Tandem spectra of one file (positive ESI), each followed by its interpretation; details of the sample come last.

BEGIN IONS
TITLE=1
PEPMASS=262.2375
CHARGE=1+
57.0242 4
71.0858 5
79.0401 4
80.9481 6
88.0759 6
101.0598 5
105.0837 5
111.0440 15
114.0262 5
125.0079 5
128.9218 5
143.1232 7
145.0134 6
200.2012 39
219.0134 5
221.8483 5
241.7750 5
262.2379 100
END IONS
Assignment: Tentative composition C14H32NO3+. This scan alone may not settle the call. Eluted at 3.0 min.

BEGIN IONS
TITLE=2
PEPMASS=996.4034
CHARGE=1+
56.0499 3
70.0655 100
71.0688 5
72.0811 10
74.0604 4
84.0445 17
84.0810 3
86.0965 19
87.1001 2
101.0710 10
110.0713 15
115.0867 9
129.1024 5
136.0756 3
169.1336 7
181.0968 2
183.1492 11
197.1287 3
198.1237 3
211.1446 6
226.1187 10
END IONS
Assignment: Small ions: 169.1336 C9H17N2O+, 115.0867 C5H11N2O+, 110.0713 C5H8N3+, 101.0710 C4H9N2O+, 86.0965 C5H12N+, 84.0445 C4H6NO+, 72.0811 C4H10N+, 70.0655 C4H8N+. Possible markers: 86.0965 (leucine or isoleucine immonium), 84.0445 (glutamate or glutamine fragment), 70.0655 (proline immonium). No confident formula. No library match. Eluted at 3.9 min.

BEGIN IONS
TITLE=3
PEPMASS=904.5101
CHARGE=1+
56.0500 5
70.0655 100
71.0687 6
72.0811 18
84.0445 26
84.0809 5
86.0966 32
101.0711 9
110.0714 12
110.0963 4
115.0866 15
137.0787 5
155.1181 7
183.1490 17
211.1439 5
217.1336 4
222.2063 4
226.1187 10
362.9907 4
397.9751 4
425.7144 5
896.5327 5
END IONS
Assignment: Small ions: 155.1181 C8H15N2O+, 115.0866 C5H11N2O+, 110.0714 C5H8N3+, 101.0711 C4H9N2O+, 86.0966 C5H12N+, 84.0445 C4H6NO+, 72.0811 C4H10N+, 70.0655 C4H8N+, 56.0500 C3H6N+. Possible markers: 86.0966 (leucine or isoleucine immonium), 84.0445 (glutamate or glutamine fragment), 70.0655 (proline immonium). No confident formula. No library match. Eluted at 4.1 min.

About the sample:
Organism: Homo sapiens
Mass spectrometer: Q Exactive
Sample: material: human milk
